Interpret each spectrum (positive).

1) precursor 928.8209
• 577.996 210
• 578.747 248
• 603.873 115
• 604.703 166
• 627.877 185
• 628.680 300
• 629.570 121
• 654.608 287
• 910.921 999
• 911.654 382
Ion formula probably C59H108NO6+. What was isolated is the M+2 isotope of that ion. RT = 1665 s

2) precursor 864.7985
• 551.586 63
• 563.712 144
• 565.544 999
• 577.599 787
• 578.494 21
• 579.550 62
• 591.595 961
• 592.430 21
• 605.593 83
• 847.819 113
Composition C54H106NO6+; not identified further. Class: Glycerolipids. This scan alone may not settle the call. Confidence 0.96. RT = 1694 s

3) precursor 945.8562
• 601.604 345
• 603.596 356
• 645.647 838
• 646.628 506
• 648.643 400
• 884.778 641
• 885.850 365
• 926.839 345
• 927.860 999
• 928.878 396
Ion formula probably C59H113N2O6+. Another ion of the same compound would help confirm this. RT = 1714 s

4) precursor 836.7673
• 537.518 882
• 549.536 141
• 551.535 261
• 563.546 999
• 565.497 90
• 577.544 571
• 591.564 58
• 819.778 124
Composition C52H102NO6+; not identified further. This scan alone may not settle the call. RT = 1667 s

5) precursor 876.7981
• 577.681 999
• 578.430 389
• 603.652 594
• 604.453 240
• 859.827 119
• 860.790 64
Composition C55H106NO6+; not identified further. This scan alone may not settle the call. RT = 1675 s

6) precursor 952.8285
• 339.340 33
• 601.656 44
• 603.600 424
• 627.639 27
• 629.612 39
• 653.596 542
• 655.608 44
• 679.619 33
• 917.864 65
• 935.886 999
Ion formula probably C61H110NO6+. This scan alone may not settle the call. Some main peaks are unassigned, so the spectrum may be mixed. RT = 1666 s

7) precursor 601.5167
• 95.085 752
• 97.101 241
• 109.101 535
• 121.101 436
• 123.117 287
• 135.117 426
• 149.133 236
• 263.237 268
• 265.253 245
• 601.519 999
Ion C39H69O4+, likely [M+H-H2O]+ of C39H70O5; structure open. Confidence 0.85. RT = 1655 s.
Peaks: m/z 601.519 precursor; m/z 265.253 C18H33O+; m/z 263.237 C18H31O+; m/z 149.133 C11H17+; m/z 135.117 C10H15+; m/z 123.117 C9H15+; m/z 121.101 C9H13+; m/z 109.101 C8H13+; m/z 97.101 C7H13+; m/z 95.085 C7H11+

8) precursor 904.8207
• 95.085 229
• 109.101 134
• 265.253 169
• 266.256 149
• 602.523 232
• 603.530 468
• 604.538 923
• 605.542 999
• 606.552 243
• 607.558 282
Ion formula probably C57H108NO6+. What was isolated is the M+2 isotope of that ion. RT = 1686 s

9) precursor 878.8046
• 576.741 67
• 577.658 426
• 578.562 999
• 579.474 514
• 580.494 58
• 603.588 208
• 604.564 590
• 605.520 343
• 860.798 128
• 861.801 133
Ion formula probably C55H106NO6+. What was isolated is the M+2 isotope of that ion. RT = 1686 s

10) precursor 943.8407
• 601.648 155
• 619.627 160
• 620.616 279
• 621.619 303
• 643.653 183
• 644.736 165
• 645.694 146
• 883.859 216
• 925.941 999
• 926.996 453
Composition C59H111N2O6+; not identified further. Another ion of the same compound would help confirm this. RT = 1689 s

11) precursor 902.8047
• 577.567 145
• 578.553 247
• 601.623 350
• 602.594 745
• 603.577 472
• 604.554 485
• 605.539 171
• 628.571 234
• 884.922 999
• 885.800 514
Ion formula probably C57H106NO6+. What was isolated is the M+2 isotope of that ion. RT = 1662 s

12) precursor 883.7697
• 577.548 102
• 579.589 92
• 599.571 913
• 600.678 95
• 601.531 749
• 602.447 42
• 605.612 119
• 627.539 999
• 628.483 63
Composition C55H104NaO6+; not identified further. This scan alone may not settle the call. RT = 1719 s

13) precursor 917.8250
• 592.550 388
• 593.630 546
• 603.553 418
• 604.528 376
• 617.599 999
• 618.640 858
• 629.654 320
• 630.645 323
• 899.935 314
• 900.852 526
Ion formula probably C57H109N2O6+. This scan alone may not settle the call. RT = 1686 s

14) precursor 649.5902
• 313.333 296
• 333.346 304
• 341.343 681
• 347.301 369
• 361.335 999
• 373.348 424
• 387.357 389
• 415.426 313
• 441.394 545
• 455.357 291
Ion formula probably C45H77O2+. This scan alone may not settle the call. Some main peaks are unassigned, so the spectrum may be mixed. RT = 1708 s

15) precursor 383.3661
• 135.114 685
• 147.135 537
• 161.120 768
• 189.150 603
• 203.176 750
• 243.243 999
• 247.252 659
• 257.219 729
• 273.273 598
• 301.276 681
Unassigned. RT = 1719 s

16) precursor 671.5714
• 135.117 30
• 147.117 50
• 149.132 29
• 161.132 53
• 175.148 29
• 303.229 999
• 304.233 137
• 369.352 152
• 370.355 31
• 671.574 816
Tentatively the lipid CE 18:2 (C45H76O2, [M+Na]+). Confidence 0.57. RT = 1704 s.
Peaks: m/z 671.574 precursor; m/z 369.352 C27H45+; m/z 303.229 C18H32NaO2+; m/z 161.132 C12H17+; m/z 147.117 C11H15+

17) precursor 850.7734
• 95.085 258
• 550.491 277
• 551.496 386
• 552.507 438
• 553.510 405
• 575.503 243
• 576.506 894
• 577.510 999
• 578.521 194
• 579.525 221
Composition C53H102NO6+; not identified further. What was isolated is the M+2 isotope of that ion. RT = 1657 s

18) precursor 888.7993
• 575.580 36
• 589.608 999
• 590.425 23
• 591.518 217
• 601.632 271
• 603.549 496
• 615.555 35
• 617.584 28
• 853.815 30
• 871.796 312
Ion formula probably C56H106NO6+. RT = 1664 s

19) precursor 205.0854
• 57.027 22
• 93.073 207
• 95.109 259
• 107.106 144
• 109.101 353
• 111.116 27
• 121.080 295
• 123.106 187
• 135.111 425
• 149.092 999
Composition C12H13O3+; not identified further. This scan alone may not settle the call. Some main peaks are unassigned, so the spectrum may be mixed. RT = 1699 s

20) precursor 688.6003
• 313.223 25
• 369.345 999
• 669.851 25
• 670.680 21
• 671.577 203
Ion formula probably C47H78NO2+. Some main peaks are unassigned, so the spectrum may be mixed. RT = 1653 s

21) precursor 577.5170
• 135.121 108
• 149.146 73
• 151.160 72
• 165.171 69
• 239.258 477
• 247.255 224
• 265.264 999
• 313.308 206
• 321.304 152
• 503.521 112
Composition C37H69O4+; not identified further. This scan alone may not settle the call. Some main peaks are unassigned, so the spectrum may be mixed. RT = 1680 s

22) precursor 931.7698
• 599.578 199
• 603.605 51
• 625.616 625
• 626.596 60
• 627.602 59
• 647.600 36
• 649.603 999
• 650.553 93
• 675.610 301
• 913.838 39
Composition C59H104NaO6+; not identified further. This scan alone may not settle the call. RT = 1669 s

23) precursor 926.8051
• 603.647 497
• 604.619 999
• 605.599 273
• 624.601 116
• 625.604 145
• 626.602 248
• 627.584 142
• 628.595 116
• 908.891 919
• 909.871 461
Ion formula probably C59H106NO6+. What was isolated is the M+2 isotope of that ion. RT = 1651 s

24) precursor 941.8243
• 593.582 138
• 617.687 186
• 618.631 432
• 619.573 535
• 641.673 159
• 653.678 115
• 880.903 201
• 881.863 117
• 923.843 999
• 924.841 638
Ion formula probably C59H109N2O6+. Another ion of the same compound would help confirm this. RT = 1660 s

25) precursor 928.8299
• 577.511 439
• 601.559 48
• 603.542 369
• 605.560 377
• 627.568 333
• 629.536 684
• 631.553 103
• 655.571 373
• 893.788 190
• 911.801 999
Composition C59H110NO6+; not identified further. RT = 1693 s

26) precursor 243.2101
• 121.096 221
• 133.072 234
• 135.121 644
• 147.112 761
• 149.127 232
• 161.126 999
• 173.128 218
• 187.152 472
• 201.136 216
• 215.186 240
Composition C18H27+; not identified further. This scan alone may not settle the call. Some main peaks are unassigned, so the spectrum may be mixed. RT = 1699 s

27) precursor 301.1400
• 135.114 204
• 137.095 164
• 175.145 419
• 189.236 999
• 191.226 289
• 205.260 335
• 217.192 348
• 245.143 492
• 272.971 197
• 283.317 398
Ion formula probably C16H22NaO4+. This scan alone may not settle the call. RT = 1694 s

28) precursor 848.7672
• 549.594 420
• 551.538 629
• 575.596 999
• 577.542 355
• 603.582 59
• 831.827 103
Ion formula probably C53H102NO6+. RT = 1657 s

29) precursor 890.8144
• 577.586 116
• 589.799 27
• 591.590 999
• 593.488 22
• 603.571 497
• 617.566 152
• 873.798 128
Ion formula probably C56H108NO6+. This scan alone may not settle the call. RT = 1691 s

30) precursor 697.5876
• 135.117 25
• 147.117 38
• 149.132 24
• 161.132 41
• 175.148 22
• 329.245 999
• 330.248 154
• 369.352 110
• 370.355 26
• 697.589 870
Ion C47H78NaO2+, likely [M+Na]+ of C47H78O2; structure open. Class: Steroids and steroid derivatives. Confidence 0.95. RT = 1706 s.
Peaks: m/z 697.589 precursor; m/z 369.352 C27H45+; m/z 329.245 C20H34NaO2+; m/z 161.132 C12H17+

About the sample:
Organism or sample type: Homo sapiens
Method: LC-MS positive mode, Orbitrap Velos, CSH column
Material: plasma
Extract: modified Folch chloroform/methanol
Study: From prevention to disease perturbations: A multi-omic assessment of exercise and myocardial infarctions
